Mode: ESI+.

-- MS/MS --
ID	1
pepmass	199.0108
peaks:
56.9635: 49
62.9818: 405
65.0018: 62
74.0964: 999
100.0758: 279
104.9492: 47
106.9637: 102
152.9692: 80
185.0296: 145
Likely inorganic or metal-containing ion. Eluted at 23.0 min.

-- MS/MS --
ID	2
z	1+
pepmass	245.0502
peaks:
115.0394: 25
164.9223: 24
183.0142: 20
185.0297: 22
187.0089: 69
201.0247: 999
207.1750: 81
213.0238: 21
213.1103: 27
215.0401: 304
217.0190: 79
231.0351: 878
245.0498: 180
Candidate ion formulas, none certain: C10H14ClN2OS+ 0.16. Mass differences fit CH2O to 215.0401. Eluted at 22.8 min.

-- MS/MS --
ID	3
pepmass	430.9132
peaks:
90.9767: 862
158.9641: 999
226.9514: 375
Reads as salt cluster ion (C6H6O12Na7+). Eluted at 22.8 min.

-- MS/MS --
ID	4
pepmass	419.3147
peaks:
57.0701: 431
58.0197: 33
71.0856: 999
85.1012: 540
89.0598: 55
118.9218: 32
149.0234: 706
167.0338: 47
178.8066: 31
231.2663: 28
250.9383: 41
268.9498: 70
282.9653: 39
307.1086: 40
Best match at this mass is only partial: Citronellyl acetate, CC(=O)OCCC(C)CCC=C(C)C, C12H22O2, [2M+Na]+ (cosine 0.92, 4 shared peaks). Candidate ion formulas, none certain: C26H43O4+ 0.47. By mass alone: 89.0598 C4H9O2+, 85.1012 C6H13+, 71.0856 C5H11+, 57.0701 C4H9+. Eluted at 23.0 min.

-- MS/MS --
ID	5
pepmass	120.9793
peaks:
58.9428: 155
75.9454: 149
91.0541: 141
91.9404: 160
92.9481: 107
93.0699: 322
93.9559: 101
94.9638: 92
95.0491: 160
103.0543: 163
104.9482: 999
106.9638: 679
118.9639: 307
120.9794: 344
Likely inorganic or metal-containing ion. Eluted at 23.0 min.

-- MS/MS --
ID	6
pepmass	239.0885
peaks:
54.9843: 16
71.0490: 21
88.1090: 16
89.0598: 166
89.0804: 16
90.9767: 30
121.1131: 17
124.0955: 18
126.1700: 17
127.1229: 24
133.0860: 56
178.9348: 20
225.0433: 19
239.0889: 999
By mass alone: 133.0860 C6H13O3+, 89.0598 C4H9O2+, 71.0490 C4H7O+. Possible markers: 133.0860 (polyethylene glycol unit), 89.0598 (polyethylene glycol unit). Eluted at 22.6 min.

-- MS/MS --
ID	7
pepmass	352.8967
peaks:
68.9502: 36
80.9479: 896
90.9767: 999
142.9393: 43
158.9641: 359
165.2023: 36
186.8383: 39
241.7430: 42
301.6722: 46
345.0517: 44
Likely inorganic or metal-containing ion. Eluted at 22.9 min.

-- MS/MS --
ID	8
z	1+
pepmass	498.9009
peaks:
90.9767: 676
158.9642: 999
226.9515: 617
Reads as salt cluster ion (C7H3O10F6Na6+). Eluted at 22.9 min.

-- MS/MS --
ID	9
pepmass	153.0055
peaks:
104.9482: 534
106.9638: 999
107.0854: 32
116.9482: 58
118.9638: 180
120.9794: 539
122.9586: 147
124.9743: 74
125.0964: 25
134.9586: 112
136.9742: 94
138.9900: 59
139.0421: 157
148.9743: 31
Likely inorganic or metal-containing ion. Eluted at 22.8 min.

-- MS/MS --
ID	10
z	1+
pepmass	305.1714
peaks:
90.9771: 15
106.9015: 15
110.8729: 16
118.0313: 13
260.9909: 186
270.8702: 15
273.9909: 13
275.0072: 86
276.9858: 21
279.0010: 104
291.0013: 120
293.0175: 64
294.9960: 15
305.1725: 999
Best ion formula, uncertain: C16H26NaO4+. Possibly formed in the source. Eluted at 22.9 min.

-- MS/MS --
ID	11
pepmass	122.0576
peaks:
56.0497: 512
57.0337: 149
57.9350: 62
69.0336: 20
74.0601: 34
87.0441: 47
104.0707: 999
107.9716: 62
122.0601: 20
Best ion formula, uncertain: C7H8NO+. Eluted at 22.6 min.

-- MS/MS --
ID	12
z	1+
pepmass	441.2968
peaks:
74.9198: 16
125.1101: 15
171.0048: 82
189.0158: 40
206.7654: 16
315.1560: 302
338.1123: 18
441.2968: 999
[M+Na]+ of C26H42O4; a weak lead is Diisononyl phthalate, CC(C)CCCCCCOC(=O)c1ccccc1C(=O)OCCCCCCC(C)C or something close to it. Likely class: Benzene and substituted derivatives. Eluted at 23.0 min.
Peak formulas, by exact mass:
  m/z 189.0158 C8H6NaO4+
  m/z 315.1560 C17H24NaO4+
  m/z 441.2968 C26H42NaO4+ precursor
Possible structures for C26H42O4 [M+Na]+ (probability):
  63% Diisononyl phthalate, CC(C)CCCCCCOC(=O)c1ccccc1C(=O)OCCCCCCC(C)C
  9% Bis(3,5,5-trimethylhexyl) phthalate, CC(CCOC(=O)c1ccccc1C(=O)OCCC(C)CC(C)(C)C)CC(C)(C)C
  5% Dinonyl phthalate, CCCCCCCCCOC(=O)c1ccccc1C(=O)OCCCCCCCCC
  4% Di(2,6-dimethyl-4-heptyl) phthalate, CC(C)CC(CC(C)C)OC(=O)c1ccccc1C(=O)OC(CC(C)C)CC(C)C
  19% not listed

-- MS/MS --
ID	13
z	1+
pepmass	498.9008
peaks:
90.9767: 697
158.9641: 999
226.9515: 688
Reads as salt cluster ion (C7H3O10F6Na6+). Eluted at 22.7 min.

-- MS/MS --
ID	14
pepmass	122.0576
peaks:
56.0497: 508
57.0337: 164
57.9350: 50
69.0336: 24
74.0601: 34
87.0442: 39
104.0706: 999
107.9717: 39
Best ion formula, uncertain: C7H8NO+. Eluted at 23.0 min.

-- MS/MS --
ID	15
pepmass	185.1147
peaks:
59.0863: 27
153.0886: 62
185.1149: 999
Best ion formula, uncertain: C8H18NaO3+. A better scan would help confirm this. Eluted at 22.8 min.
Peak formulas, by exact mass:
  m/z 59.0863 C4H11+
  m/z 153.0886 C7H14NaO2+ (loss of CH4O)
  m/z 185.1149 C8H18NaO3+ precursor
Possible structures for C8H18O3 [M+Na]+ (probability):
  21% Diethylene glycol diethyl ether, CCOCCOCCOCC
  79% not listed

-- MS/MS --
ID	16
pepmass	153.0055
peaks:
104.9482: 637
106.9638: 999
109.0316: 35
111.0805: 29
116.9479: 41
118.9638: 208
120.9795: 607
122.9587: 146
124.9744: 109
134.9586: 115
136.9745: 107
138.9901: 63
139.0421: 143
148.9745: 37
Likely inorganic or metal-containing ion. Eluted at 22.6 min.

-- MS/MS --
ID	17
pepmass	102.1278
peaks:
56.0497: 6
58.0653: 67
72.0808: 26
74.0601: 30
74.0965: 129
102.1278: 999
Likely Triethylamine, CCN(CC)CC (C6H15N, [M+H]+). Likely class: Organonitrogen compounds. Eluted at 22.9 min.
Peak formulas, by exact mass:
  m/z 58.0653 C3H8N+ (loss of C3H8)
  m/z 72.0808 C4H10N+ (loss of C2H6)
  m/z 74.0965 C4H12N+ (loss of C2H4)
  m/z 102.1278 C6H16N+ precursor
Possible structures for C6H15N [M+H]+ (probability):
  77% Triethylamine, CCN(CC)CC
  23% not listed

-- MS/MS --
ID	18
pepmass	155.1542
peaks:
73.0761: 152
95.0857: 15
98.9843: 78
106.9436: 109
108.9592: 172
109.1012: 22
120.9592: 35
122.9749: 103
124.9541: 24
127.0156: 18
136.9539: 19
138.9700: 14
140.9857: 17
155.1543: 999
Best ion formula, uncertain: C9H19N2+. This spectrum alone may not be enough to confirm it. Eluted at 22.8 min.

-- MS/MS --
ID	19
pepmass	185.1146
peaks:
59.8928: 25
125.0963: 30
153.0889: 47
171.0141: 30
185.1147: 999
Best ion formula, uncertain: C8H18NaO3+. Eluted at 23.0 min.
Peak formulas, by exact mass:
  m/z 125.0963 C8H13O+ (loss of H5NaO2)
  m/z 153.0889 C7H14NaO2+ (loss of CH4O)
  m/z 185.1147 C8H18NaO3+ precursor

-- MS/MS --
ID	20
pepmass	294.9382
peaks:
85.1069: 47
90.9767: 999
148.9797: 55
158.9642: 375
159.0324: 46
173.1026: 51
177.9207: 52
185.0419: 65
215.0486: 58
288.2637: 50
Likely inorganic or metal-containing ion. Eluted at 22.6 min.

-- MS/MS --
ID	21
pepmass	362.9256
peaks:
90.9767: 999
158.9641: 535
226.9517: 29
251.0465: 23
Reads as salt cluster ion (C5H5O10Na6+). Eluted at 22.9 min.

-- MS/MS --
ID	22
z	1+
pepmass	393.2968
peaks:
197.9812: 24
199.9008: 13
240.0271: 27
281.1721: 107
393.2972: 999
Best ion formula, uncertain: C22H42NaO4+. Eluted at 22.6 min.
Peak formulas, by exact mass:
  m/z 281.1721 C14H26NaO4+
  m/z 393.2972 C22H42NaO4+ precursor
Possible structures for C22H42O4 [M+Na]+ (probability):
  36% Di(2-ethylhexyl) adipate, CCCCC(CC)COC(=O)CCCCC(=O)OCC(CC)CCCC
  4% Dioctyl adipate, CCCCCCCCOC(=O)CCCCC(=O)OCCCCCCCC
  60% not listed

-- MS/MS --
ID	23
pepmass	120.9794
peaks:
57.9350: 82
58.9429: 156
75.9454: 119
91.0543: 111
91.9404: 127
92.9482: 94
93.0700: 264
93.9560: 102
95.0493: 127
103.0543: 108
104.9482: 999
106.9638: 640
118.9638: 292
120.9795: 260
Likely inorganic or metal-containing ion. Eluted at 22.8 min.

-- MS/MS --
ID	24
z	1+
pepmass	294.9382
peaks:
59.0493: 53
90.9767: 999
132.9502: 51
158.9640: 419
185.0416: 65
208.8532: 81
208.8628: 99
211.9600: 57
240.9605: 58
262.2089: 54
Likely inorganic or metal-containing ion. Eluted at 23.0 min.

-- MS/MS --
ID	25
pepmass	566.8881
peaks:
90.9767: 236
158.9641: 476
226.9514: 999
Likely inorganic or metal-containing ion. Eluted at 22.8 min.

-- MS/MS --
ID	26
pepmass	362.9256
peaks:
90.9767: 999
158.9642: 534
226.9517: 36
Reads as salt cluster ion (C5H5O10Na6+). Eluted at 22.8 min.

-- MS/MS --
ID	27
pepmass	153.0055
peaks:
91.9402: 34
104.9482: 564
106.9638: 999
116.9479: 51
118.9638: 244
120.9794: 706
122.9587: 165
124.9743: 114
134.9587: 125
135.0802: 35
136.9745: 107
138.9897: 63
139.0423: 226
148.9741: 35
Likely inorganic or metal-containing ion. Eluted at 23.0 min.

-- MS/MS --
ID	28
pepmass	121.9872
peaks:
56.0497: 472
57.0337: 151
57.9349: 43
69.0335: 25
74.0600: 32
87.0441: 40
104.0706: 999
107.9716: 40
Likely inorganic or metal-containing ion. A better scan would help confirm this. Eluted at 23.0 min.

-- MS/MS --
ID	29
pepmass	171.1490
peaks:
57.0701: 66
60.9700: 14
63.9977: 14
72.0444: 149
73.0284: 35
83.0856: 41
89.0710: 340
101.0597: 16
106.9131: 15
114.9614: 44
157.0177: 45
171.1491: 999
Likely 3-Cyclohexyl-1,1-dimethylurea, CN(C)C(=O)NC1CCCCC1 (C9H18N2O, [M+H]+). Eluted at 23.0 min.
Peak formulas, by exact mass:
  m/z 57.0701 C4H9+
  m/z 72.0444 C3H6NO+ (loss of C6H13N)
  m/z 83.0856 C6H11+ (*C1CCCCC1)
  m/z 89.0710 C3H9N2O+ (loss of C6H10)
  m/z 171.1491 C9H19N2O+ precursor
Possible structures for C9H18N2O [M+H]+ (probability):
  73% 3-Cyclohexyl-1,1-dimethylurea, CN(C)C(=O)NC1CCCCC1
  27% not listed

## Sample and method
Instrument: Q Exactive HF
Study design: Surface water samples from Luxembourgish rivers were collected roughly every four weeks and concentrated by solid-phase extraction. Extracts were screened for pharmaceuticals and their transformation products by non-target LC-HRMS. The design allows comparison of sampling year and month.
Material: river surface water
Method: LC-HRMS Q Exactive HF, positive mode
Setting: river, Luxembourg monitoring
Extract: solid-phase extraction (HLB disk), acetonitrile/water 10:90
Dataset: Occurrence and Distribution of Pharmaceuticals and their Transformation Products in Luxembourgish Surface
